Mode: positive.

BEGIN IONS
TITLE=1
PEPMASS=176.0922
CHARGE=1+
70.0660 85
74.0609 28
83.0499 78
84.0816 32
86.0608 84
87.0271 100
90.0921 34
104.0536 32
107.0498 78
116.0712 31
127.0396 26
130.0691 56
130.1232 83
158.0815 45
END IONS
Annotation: Ion C7H14NO4+, likely [M+H]+ of C7H13NO4; structure open. tR 89 s.
Ranked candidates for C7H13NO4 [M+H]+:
- Calistegin B2, OC1C2CCC(O)(N2)C(O)C1O: 0.32
- none of these: 0.68
Peak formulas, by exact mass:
- 158.0815 C7H12NO3+ (H2O lost)
- 127.0396 C6H7O3+ (CH7NO lost)
- 116.0712 C5H10NO2+ (C2H4O2 lost)
- 90.0921 C4H12NO+ (C3H2O3 lost)
- 86.0608 C4H8NO+ (C3H6O3 lost)
- 84.0816 C5H10N+ (C2H4O4 lost)
- 83.0499 C5H7O+ (C2H7NO3 lost)
- 74.0609 C3H8NO+
- 70.0660 C4H8N+

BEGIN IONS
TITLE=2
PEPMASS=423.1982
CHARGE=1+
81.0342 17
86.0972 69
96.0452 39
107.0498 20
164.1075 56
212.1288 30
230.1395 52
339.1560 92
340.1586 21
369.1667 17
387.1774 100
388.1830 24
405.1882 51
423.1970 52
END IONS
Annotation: Losses from the precursor: H2O to 405.1882, 2 H2O to 387.1774, 3 H2O to 369.1667. Candidate ion formulas, none certain: C17H31N2O10+ 0.86. Top candidate: [M+H]+ of C17H30N2O10. Assuming C17H31N2O10+: fragment formulas: 405.1882 C17H29N2O9+, 387.1774 C17H27N2O8+, 369.1667 C17H25N2O7+, 339.1560 C16H23N2O6+, 230.1395 C11H20NO4+, 212.1288 C11H18NO3+, 164.1075 C10H14NO+, 107.0498 C7H7O+, 96.0452 C5H6NO+, 86.0972 C5H12N+, 81.0342 C5H5O+. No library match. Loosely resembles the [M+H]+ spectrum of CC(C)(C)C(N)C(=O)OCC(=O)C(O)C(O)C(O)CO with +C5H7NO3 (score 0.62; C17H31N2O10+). tR 91 s.

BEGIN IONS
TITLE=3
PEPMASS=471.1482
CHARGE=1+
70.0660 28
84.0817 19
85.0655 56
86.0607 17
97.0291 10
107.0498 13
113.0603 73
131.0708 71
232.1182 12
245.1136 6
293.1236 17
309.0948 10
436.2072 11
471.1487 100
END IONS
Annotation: Losses from the precursor: C6H10O5 to 309.0948. Small ions: 131.0708 C6H11O3+, 113.0603 C6H9O2+, 107.0498 C7H7O+, 97.0291 C5H5O2+, 86.0607 C4H8NO+, 85.0655 C5H9O+. Formula: undetermined. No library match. tR 90 s.

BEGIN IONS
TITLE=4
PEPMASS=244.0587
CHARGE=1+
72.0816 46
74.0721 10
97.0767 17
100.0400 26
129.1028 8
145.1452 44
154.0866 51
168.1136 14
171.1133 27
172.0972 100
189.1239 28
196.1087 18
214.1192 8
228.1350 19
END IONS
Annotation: Tentative composition C8H15KNO5+. Another ion of the same compound would help confirm this. tR 91 s.
Peak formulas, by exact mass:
- 154.0866 C8H12NO2+ (H3KO3 lost)
- 100.0400 C4H6NO2+
- 72.0816 C4H10N+

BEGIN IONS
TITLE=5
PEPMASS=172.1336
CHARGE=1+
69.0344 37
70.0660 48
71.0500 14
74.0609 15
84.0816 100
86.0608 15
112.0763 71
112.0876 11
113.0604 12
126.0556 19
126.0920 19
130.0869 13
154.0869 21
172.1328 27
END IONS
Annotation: Ion C9H18NO2+, likely [M+H]+ of C9H17NO2; structure open. tR 91 s.
Peak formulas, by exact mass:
- 172.1328 C9H18NO2+ precursor
- 130.0869 C6H12NO2+ (C3H6 lost)
- 126.0920 C7H12NO+ (C2H6O lost)
- 113.0604 C6H9O2+ (C3H9N lost)
- 112.0763 C6H10NO+ (C3H8O lost)
- 86.0608 C4H8NO+ (C5H10O lost)
- 84.0816 C5H10N+ (C4H8O2 lost)
- 74.0609 C3H8NO+ (C6H10O lost)
- 71.0500 C4H7O+
- 70.0660 C4H8N+
- 69.0344 C4H5O+

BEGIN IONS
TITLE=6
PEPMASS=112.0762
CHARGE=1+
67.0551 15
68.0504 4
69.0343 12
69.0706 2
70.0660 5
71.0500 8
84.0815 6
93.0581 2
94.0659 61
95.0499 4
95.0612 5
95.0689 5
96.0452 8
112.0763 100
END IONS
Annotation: Ion C6H10NO+, likely [M+H]+ of C6H9NO; structure open. tR 90 s.
Ranked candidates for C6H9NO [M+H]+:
- 5-imino-4-methylpent-3-en-2-one, CC(=O)C=C(C)C=N: 0.08
- 5-iminohex-3-en-2-one, CC(=N)C=CC(C)=O: 0.08
- none of these: 0.84
Peak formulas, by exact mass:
- 112.0763 C6H10NO+ precursor
- 96.0452 C5H6NO+ (CH4 lost)
- 95.0499 C6H7O+ (NH3 lost)
- 94.0659 C6H8N+ (H2O lost)
- 84.0815 C5H10N+ (CO lost)
- 71.0500 C4H7O+ (C2H3N lost)
- 70.0660 C4H8N+ (C2H2O lost)
- 69.0343 C4H5O+ (C2H5N lost)
- 68.0504 C4H6N+ (C2H4O lost)
- 67.0551 C5H7+ (CH3NO lost)

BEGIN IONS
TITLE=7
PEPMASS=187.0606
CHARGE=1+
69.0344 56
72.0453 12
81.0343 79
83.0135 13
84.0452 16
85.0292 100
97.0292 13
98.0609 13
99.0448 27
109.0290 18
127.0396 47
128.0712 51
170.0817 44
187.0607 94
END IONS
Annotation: Tentative composition C8H11O5+. May be an in-source fragment. tR 90 s.
Peak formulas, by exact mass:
- 187.0607 C8H11O5+ precursor
- 127.0396 C6H7O3+ (C2H4O2 lost)
- 109.0290 C6H5O2+ (C2H6O3 lost)
- 99.0448 C5H7O2+ (C3H4O3 lost)
- 97.0292 C5H5O2+ (C3H6O3 lost)
- 85.0292 C4H5O2+
- 83.0135 C4H3O2+
- 81.0343 C5H5O+
- 69.0344 C4H5O+

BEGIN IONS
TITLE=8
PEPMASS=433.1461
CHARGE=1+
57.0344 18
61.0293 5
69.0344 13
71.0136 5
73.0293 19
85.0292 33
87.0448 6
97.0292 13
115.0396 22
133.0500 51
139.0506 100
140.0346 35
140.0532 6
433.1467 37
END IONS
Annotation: Tentative composition C17H25N2O11+. tR 91 s.
Peak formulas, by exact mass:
- 433.1467 C17H25N2O11+ precursor
- 140.0346 C6H6NO3+
- 139.0506 C6H7N2O2+
- 133.0500 C5H9O4+
- 115.0396 C5H7O3+
- 97.0292 C5H5O2+
- 87.0448 C4H7O2+
- 85.0292 C4H5O2+
- 73.0293 C3H5O2+
- 71.0136 C3H3O2+
- 69.0344 C4H5O+
- 61.0293 C2H5O2+
- 57.0344 C3H5O+

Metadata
Organism or sample type: Cyrtopodium glutiniferum
Instrument: Q Exactive Plus
Preparation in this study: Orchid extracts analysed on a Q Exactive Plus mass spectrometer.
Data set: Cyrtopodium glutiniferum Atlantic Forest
